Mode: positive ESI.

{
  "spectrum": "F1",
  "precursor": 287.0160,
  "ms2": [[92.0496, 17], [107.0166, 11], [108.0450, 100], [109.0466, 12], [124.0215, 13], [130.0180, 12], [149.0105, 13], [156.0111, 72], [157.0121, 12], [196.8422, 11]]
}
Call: By mass alone: 108.0450 C6H6NO+. Elutes at 3.9 min.

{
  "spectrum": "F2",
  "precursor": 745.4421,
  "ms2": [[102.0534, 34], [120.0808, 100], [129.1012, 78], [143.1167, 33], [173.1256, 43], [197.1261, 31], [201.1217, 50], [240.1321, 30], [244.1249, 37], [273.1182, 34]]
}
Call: By mass alone: 120.0808 C8H10N+, 102.0534 C4H8NO2+. Elutes at 6.7 min.

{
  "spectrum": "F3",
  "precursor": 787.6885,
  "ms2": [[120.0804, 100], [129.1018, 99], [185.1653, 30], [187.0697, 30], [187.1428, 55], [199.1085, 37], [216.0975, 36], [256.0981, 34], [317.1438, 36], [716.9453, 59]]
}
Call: By mass alone: 120.0804 C8H10N+. Elutes at 6.6 min.

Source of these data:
Source: Homo sapiens
Acquired on: maXis
Study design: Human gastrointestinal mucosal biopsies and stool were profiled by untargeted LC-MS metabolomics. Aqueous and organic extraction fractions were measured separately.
Sample metadata: material: internal standard mix; run type: standard; method: aqueous extract, maXis
Title: Human dataset
Repository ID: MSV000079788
